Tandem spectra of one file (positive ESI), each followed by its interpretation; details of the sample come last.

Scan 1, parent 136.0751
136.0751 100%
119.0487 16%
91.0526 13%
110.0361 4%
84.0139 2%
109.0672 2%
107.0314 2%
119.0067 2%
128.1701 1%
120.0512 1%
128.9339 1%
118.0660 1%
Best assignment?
Ion formula C8H10NO+; adduct and structure open. A better scan would help confirm this. Retention time: 19 s.

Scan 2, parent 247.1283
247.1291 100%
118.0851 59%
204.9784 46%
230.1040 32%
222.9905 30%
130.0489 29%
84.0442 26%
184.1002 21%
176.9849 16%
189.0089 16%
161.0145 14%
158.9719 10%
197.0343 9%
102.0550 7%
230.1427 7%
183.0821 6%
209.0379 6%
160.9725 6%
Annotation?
C10H19N2O5+; most likely C10H18N2O5 as [M+H]+. No structure assigned. Retention time: 38 s.

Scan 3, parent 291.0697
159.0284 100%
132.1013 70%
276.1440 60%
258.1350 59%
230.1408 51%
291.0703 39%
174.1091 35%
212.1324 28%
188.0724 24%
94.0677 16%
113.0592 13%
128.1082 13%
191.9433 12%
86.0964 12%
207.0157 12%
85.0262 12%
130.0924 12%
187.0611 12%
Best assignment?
Best ion formula, uncertain: C10H12N4NaO5+. A better scan would help confirm this. Much of the strong signal is not assigned to this ion. Retention time: 59 s.

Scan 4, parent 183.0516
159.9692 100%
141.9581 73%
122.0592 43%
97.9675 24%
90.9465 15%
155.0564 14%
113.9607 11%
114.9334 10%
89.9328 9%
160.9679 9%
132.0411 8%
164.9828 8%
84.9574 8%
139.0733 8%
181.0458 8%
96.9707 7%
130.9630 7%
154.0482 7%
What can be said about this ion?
Mass differences fit CO to 155.0564. Low-mass fragments fit 122.0592 C7H8NO+. Retention time: 70 s.

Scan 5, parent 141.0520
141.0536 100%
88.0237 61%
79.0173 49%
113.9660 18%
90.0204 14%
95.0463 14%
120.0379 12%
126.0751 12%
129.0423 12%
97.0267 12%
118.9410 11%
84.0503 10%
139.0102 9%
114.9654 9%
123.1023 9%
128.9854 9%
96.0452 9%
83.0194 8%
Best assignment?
Mass differences fit CH2O2 to 95.0463. Retention time: 80 s.

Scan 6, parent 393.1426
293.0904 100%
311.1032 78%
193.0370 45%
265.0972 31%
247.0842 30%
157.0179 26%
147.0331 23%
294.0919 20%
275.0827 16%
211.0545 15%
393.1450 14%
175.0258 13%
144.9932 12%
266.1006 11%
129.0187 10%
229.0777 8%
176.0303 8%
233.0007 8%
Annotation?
Mass differences fit C6H10O4 to 247.0842. Retention time: 87 s.

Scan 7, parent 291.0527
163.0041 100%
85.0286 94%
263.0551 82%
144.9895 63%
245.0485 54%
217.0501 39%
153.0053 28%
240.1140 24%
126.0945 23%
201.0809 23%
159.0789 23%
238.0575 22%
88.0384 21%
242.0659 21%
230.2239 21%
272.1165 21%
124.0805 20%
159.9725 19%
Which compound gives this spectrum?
Low-mass fragments fit 88.0384 C3H6NO2+, 85.0286 C4H5O2+. Retention time: 88 s.

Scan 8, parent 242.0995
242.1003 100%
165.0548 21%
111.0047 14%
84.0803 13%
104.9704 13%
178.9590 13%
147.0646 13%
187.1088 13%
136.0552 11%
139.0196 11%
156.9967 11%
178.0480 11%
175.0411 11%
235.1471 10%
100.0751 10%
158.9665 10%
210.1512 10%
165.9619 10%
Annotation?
Low-mass fragments fit 147.0646 C6H11O4+, 100.0751 C5H10NO+, 84.0803 C5H10N+. Possible markers: 84.0803 (lysine or pipecolate immonium). Retention time: 91 s.

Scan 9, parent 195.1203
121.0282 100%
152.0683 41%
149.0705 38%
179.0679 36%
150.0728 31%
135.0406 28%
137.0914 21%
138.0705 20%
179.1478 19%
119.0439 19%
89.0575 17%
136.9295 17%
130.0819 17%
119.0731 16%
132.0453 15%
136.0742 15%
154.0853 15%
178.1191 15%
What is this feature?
No annotation. Retention time: 91 s.

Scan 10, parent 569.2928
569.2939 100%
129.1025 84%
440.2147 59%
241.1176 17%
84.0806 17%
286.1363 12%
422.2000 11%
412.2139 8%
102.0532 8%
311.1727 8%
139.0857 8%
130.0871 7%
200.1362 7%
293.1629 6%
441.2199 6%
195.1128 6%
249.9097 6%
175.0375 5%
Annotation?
Low-mass fragments fit 139.0857 C7H11N2O+, 84.0806 C5H10N+. Possible markers: 84.0806 (lysine or pipecolate immonium). Retention time: 103 s.

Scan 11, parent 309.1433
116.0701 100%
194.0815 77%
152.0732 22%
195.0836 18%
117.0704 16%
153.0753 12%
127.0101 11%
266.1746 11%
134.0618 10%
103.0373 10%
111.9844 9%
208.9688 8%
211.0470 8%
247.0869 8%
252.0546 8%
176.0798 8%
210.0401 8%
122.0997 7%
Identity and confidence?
Best ion formula, uncertain: C15H21N2O5+. A better scan would help confirm this. Retention time: 105 s.

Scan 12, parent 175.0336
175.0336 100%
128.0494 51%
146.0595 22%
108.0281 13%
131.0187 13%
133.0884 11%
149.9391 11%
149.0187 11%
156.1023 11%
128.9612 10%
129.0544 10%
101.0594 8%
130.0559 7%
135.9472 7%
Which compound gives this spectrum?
Low-mass fragments fit 128.0494 C9H6N+. Retention time: 105 s.

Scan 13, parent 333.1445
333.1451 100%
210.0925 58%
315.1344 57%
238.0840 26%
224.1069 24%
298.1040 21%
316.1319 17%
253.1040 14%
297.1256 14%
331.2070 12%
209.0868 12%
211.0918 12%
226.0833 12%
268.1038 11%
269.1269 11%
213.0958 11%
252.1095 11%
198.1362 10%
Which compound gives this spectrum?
Mass differences fit CH2O2 + H2O to 269.1269. Retention time: 106 s.

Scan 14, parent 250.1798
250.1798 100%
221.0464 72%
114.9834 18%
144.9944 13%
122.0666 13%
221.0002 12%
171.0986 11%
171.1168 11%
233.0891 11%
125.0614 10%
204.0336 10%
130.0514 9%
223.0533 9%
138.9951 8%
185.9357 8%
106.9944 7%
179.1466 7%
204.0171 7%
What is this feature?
Best ion formula, uncertain: C15H24NO2+. Much of the strong signal is not assigned to this ion. Retention time: 116 s.

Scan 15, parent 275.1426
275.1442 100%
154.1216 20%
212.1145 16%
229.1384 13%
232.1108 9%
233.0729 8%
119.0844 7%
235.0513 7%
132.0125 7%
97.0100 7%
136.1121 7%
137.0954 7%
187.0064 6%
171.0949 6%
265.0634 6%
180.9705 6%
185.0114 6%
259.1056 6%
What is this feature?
Low-mass fragments fit 154.1216 C9H16NO+, 137.0954 C9H13O+, 136.1121 C9H14N+. Retention time: 118 s.

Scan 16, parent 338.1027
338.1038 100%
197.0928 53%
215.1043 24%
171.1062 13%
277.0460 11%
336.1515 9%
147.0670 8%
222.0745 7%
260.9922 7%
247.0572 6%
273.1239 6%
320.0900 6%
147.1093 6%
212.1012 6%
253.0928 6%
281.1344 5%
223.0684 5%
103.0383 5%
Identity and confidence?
Mass differences fit H2O to 320.0900. Low-mass fragments fit 103.0383 C4H7O3+. Retention time: 118 s.

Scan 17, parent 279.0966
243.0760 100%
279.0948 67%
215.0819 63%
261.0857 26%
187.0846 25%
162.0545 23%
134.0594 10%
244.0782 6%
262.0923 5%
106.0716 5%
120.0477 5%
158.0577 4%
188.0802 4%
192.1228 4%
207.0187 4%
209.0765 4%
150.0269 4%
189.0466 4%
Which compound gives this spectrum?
Best ion formula, uncertain: C13H15N2O5+. A better scan would help confirm this. Retention time: 120 s.
Peak assignments: 279.0948 C13H15N2O5+ precursor; 261.0857 C13H13N2O4+; 243.0760 C13H11N2O3+; 162.0545 C9H8NO2+; 134.0594 C8H8NO+

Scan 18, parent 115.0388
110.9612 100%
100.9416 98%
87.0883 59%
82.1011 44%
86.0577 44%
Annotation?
Best ion formula, uncertain: C5H7O3+. Retention time: 122 s.

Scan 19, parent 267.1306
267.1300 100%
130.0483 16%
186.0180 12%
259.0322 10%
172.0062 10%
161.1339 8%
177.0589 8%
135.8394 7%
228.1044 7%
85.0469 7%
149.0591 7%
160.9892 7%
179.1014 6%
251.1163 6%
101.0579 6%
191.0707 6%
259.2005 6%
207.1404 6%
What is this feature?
Best ion formula, uncertain: C11H20N2NaO4+. Another ion of the same compound would help confirm this. Retention time: 131 s.

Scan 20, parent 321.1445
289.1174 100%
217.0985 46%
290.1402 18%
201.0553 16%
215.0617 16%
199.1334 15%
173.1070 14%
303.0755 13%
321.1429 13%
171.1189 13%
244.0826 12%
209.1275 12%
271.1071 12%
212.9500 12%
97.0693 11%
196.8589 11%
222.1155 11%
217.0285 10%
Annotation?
Best ion formula, uncertain: C16H21N2O5+. Retention time: 134 s.

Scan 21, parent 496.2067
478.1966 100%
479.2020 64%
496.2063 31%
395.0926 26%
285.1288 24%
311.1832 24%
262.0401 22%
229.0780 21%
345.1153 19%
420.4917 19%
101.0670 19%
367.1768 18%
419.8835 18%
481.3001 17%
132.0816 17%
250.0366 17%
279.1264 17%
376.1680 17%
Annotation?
Best ion formula, uncertain: C26H30N3O7+. A better scan would help confirm this. Retention time: 142 s.

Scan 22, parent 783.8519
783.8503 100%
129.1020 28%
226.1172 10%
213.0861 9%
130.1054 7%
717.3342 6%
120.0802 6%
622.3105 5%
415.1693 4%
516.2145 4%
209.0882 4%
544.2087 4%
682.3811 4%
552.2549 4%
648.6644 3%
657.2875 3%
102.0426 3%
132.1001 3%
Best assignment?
Low-mass fragments fit 129.1020 C6H13N2O+, 120.0802 C8H10N+. Possible markers: 120.0802 (phenylalanine immonium). Retention time: 166 s.

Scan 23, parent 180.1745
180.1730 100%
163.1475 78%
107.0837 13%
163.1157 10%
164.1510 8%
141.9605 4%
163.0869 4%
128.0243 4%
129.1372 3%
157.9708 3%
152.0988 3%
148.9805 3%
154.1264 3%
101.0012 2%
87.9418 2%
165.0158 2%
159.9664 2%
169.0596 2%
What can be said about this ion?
Best ion formula, uncertain: C12H22N+. The call may need more than this one scan. Retention time: 180 s.
Peak assignments: 180.1730 C12H22N+ precursor; 163.1475 C12H19+

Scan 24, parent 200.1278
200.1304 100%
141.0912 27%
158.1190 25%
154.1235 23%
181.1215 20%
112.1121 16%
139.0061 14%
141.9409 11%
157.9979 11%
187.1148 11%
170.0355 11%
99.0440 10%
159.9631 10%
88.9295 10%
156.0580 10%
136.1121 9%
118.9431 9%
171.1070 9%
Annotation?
Mass differences fit CH2O2 + H2O to 136.1121. Low-mass fragments fit 112.1121 C7H14N+, 99.0440 C5H7O2+. Retention time: 185 s.

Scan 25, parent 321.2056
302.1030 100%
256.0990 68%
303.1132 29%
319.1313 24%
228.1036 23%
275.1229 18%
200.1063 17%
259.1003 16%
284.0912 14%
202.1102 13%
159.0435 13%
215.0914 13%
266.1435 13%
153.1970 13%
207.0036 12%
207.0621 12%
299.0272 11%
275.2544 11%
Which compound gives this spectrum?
Best ion formula, uncertain: C19H29O4+. Much of the strong signal is not assigned to this ion. Retention time: 203 s.

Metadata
Sample origin: Homo sapiens
Mass spectrometer: maXis 4G
Study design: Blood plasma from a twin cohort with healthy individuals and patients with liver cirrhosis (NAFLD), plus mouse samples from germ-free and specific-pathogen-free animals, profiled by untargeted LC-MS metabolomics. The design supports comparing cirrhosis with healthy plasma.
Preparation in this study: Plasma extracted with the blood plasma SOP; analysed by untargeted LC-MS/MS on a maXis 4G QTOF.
Clinical group: healthy
Material: blood plasma
Dataset: Nobel twin study blood plasma
Repository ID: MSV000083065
